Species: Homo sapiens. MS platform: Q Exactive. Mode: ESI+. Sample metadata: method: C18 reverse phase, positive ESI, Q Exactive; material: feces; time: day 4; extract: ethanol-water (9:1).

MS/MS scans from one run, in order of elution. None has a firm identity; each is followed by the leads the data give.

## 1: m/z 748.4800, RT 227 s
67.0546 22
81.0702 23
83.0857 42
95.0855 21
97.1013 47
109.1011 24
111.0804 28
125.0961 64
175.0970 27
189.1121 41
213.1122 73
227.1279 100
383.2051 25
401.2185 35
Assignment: C38H70NO13+; most likely C38H66O13 as [M+NH4]+. No structure assigned. (p = 0.76)

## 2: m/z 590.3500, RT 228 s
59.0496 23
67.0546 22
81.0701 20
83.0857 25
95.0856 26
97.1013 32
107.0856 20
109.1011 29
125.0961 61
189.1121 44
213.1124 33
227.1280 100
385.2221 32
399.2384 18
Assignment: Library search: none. No confident formula. Fragments with one fitting formula: 109.1011 C8H13+, 107.0856 C8H11+, 97.1013 C7H13+, 95.0856 C7H11+, 83.0857 C6H11+, 81.0701 C6H9+, 67.0546 C5H7+, 59.0496 C3H7O+.

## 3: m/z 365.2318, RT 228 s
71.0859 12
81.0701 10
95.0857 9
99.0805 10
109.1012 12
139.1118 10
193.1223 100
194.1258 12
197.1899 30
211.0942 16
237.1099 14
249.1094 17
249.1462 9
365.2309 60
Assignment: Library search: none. Ranked ion formulas (unconfirmed): C21H33O5+ 0.23. Fragments with one fitting formula: 109.1012 C8H13+, 95.0857 C7H11+, 81.0701 C6H9+, 71.0859 C5H11+.

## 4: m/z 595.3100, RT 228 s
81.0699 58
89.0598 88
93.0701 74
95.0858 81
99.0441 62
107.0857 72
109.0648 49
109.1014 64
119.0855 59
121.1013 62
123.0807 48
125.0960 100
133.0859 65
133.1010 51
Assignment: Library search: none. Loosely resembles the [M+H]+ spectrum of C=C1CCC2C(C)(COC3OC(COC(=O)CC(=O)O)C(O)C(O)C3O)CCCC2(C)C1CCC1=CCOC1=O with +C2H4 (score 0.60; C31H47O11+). Ranked ion formulas (unconfirmed): C31H47O11+ 0.45. Fragments with one fitting formula: 121.1013 C9H13+, 119.0855 C9H11+, 109.1014 C8H13+, 107.0857 C8H11+, 95.0858 C7H11+, 93.0701 C7H9+, 89.0598 C4H9O2+, 81.0699 C6H9+.

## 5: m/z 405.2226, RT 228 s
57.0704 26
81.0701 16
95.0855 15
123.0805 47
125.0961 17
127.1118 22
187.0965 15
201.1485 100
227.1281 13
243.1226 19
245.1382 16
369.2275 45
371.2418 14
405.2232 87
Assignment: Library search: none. No confident formula. Fragments with one fitting formula: 95.0855 C7H11+, 81.0701 C6H9+, 57.0704 C4H9+.

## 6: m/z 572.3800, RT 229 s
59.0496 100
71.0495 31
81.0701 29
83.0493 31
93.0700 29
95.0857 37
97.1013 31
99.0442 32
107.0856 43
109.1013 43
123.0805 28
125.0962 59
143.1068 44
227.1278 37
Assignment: C30H54NO9+; most likely C30H50O9 as [M+NH4]+. No structure assigned. A better scan would help confirm this. (p = 0.75)

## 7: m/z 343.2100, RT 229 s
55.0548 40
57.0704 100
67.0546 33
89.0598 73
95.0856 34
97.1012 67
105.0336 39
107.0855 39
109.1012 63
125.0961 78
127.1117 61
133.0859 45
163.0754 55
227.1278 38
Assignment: C18H31O6+; most likely C18H30O6 as [M+H]+. No structure assigned. (p = 0.80)

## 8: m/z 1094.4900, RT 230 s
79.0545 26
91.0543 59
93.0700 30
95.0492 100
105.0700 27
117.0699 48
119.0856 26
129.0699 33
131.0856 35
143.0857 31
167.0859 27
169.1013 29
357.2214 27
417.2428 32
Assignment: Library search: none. No confident formula. Fragments with one fitting formula: 169.1013 C13H13+, 143.0857 C11H11+, 131.0856 C10H11+, 129.0699 C10H9+, 117.0699 C9H9+, 105.0700 C8H9+, 93.0700 C7H9+, 91.0543 C7H7+.

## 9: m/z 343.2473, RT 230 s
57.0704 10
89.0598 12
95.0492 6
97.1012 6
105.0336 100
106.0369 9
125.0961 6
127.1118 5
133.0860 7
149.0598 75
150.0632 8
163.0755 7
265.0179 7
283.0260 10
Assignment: Ion formula C19H35O5+; adduct and structure open. A better scan would help confirm this. (p = 0.93)

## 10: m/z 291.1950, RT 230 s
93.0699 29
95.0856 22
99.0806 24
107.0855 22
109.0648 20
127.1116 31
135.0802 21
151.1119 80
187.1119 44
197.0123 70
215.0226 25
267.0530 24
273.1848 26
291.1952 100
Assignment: Ion formula C18H27O3+; adduct and structure open. A better scan would help confirm this. (p = 0.96)

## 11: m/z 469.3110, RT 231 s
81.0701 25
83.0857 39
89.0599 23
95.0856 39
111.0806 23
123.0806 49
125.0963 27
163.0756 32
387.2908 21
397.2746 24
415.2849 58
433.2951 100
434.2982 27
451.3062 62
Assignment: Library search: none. No confident formula. Fragments with one fitting formula: 111.0806 C7H11O+, 95.0856 C7H11+, 89.0599 C4H9O2+, 83.0857 C6H11+, 81.0701 C6H9+.

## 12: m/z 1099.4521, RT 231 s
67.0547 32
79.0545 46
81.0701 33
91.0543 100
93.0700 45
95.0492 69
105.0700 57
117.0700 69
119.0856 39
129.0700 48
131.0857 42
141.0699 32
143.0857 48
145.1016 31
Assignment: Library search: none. No confident formula. Fragments with one fitting formula: 143.0857 C11H11+, 131.0857 C10H11+, 129.0700 C10H9+, 117.0700 C9H9+, 105.0700 C8H9+, 93.0700 C7H9+, 91.0543 C7H7+, 79.0545 C6H7+.

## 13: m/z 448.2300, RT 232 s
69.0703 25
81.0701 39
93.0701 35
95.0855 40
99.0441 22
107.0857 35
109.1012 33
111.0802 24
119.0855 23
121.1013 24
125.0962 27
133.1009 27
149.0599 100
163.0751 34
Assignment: Ion formula probably C24H34NO7+. A better scan would help confirm this. (p = 0.68)

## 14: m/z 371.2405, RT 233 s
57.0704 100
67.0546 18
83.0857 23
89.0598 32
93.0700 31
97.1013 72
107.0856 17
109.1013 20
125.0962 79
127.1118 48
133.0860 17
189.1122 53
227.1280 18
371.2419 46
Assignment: Ion formula probably C20H35O6+. (p = 0.88)

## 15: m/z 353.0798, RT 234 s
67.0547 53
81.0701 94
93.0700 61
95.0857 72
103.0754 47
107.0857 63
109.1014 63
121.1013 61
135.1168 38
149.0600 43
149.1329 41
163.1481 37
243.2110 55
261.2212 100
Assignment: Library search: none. No confident formula. Fragments with one fitting formula: 149.1329 C11H17+, 121.1013 C9H13+, 109.1014 C8H13+, 107.0857 C8H11+, 95.0857 C7H11+, 93.0700 C7H9+, 81.0701 C6H9+, 67.0547 C5H7+.
